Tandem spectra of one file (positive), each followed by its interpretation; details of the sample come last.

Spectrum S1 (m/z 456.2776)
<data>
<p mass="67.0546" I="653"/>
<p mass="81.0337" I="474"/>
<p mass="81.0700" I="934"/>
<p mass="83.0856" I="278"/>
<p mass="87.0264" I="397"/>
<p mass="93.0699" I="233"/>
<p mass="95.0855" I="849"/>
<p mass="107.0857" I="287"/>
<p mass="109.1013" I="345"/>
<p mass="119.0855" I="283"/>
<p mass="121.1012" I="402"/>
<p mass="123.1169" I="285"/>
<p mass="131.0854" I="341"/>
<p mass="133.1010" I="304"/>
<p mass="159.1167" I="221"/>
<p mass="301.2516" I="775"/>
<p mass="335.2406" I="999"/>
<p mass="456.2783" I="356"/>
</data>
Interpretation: Fragment formulas: 335.2406 C21H35OS+, 95.0855 C7H11+, 81.0700 C6H9+. Tentative composition C24H42NO5S+. (p = 0.56). It comes off at 299 s.

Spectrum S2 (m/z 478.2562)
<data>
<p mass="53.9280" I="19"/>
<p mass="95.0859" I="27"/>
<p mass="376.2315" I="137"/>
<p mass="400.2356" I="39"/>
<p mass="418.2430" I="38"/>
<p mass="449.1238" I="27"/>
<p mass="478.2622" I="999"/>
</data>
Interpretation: By mass alone: 95.0859 C7H11+. Ranked ion formulas (unconfirmed): C22H41NO8P+ 0.21. It comes off at 301 s.

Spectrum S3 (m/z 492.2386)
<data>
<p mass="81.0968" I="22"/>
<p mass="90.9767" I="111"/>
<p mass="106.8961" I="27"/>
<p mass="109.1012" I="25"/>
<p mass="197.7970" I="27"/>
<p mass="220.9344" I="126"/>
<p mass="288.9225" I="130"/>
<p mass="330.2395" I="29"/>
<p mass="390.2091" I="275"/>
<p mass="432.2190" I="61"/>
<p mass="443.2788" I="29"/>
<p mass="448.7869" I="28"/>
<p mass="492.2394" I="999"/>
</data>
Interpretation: Neutral losses: C2H4O2 to 432.2190. By mass alone: 109.1012 C8H13+. It comes off at 302 s.

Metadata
Sample origin: Homo sapiens
Instrument: Q Exactive
Preparation in this study: Fecal samples (200 mg in 1 ml) extracted and analysed by C18 reversed-phase UHPLC on a Thermo Q Exactive in positive mode.
Sample: treatment: stored in buffer; material: stool; method: C18 RP UHPLC positive, Q Exactive
Project: Neurogerm Core buffer-stored samples.
Keywords: GNPS, Metabolomics, Stool, Feces, Buffered, Optimization
MassIVE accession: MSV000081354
